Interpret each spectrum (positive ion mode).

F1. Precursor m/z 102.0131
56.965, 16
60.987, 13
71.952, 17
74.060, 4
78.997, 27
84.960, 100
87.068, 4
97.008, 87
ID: Likely inorganic or metal-containing ion. tR 106 s.

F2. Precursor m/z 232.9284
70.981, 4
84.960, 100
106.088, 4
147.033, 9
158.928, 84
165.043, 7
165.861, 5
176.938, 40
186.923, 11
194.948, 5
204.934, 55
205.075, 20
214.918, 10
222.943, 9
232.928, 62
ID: Likely inorganic or metal-containing ion. tR 110 s.

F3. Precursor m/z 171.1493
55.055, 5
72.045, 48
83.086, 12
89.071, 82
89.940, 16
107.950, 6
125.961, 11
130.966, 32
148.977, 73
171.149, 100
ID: Tentatively 3-Cyclohexyl-1,1-dimethylurea, CN(C)C(=O)NC1CCCCC1 (C9H18N2O, [M+H]+). tR 114 s.
Candidates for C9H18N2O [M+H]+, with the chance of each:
0.60 3-Cyclohexyl-1,1-dimethylurea, CN(C)C(=O)NC1CCCCC1
0.40 other
Peak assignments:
m/z 171.149 precursor
m/z 89.071 C3H9N2O+ (C6H10 lost)
m/z 83.086 C6H11+ (C3H8N2O lost)
m/z 72.045 C3H6NO+ (C6H13N lost)
m/z 55.055 C4H7+

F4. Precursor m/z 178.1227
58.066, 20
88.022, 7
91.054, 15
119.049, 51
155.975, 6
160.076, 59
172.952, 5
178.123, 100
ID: Composition C11H16NO+; not identified further. This scan alone may not settle the call. tR 115 s.
Candidates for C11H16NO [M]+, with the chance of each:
0.25 (2-formylphenyl)methyl-trimethylazanium, C[N+](C)(C)Cc1ccccc1C=O
0.20 (3-formylphenyl)methyl-trimethylazanium, C[N+](C)(C)Cc1cccc(C=O)c1
0.09 trimethyl(phenacyl)azanium, C[N+](C)(C)CC(=O)c1ccccc1
0.46 other
Peak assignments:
m/z 178.123 precursor
m/z 119.049 C8H7O+ (C3H9N lost)
m/z 91.054 C7H7+ (C4H9NO lost)
m/z 58.066 C3H8N+

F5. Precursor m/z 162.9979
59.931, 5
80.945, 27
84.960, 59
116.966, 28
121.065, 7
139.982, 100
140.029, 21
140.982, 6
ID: Likely inorganic or metal-containing ion. tR 116 s.

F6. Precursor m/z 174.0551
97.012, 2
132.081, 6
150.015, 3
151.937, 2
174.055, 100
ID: Ion formula probably C10H8NO2+. This scan alone may not settle the call. tR 117 s.

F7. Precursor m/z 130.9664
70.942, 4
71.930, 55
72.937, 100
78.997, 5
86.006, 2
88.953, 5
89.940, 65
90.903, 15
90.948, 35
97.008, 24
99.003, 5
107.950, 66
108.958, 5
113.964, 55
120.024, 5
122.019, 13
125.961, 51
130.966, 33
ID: Probably not a sample metabolite as such: iron adduct ion, FeC2H5NO2+. tR 123 s.

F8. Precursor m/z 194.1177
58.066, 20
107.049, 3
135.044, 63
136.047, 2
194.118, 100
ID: Tentatively (4-carboxyphenyl)methyl-trimethylazanium, C[N+](C)(C)Cc1ccc(C(=O)O)cc1 (C11H16NO2, [M]+). tR 124 s.
Candidates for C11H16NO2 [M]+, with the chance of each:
0.58 (4-carboxyphenyl)methyl-trimethylazanium, C[N+](C)(C)Cc1ccc(C(=O)O)cc1
0.06 (3-carboxyphenyl)methyl-trimethylazanium, C[N+](C)(C)Cc1cccc(C(=O)O)c1
0.36 other
Peak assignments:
m/z 194.118 precursor
m/z 135.044 C8H7O2+ (C3H9N lost)
m/z 107.049 C7H7O+ (C4H9NO lost)
m/z 58.066 C3H8N+

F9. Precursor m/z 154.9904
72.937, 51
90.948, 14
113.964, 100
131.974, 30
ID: Likely inorganic or metal-containing ion. tR 127 s.

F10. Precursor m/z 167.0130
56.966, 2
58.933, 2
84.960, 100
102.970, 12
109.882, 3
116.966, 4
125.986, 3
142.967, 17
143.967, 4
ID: Probably not a sample metabolite as such: calcium adduct ion, CaC5H7N2O2+. tR 131 s.

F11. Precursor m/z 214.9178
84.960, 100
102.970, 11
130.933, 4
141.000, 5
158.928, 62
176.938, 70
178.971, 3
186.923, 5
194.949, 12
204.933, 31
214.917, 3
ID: Likely inorganic or metal-containing ion. tR 133 s.

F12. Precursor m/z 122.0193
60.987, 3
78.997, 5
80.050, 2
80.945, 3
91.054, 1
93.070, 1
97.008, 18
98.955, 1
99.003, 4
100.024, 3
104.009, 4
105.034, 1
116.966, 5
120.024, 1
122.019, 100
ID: Neutral losses: H2O to 104.009. tR 134 s.

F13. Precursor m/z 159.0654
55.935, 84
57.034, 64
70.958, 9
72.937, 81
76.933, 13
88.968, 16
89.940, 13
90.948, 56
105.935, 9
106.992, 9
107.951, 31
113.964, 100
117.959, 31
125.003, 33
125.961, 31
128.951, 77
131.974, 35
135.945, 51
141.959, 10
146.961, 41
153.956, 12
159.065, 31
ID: Ion formula probably C7H11O4+. This scan alone may not settle the call. Much of the strong signal is not assigned to this ion. tR 135 s.

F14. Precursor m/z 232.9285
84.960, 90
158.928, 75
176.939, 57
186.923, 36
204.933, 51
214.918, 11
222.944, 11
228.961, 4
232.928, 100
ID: Likely inorganic or metal-containing ion. tR 142 s.

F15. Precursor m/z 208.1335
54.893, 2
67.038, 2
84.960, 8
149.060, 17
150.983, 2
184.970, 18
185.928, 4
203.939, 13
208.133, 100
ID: Ion formula probably C12H18NO2+. tR 144 s.

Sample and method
Source: Mus musculus
Acquired on: Q Exactive
Preparation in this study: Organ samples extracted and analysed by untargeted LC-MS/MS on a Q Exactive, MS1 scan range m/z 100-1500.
Sex: female
Material: lung
Study: ABX 3D Mouse Plates 22-28
Repository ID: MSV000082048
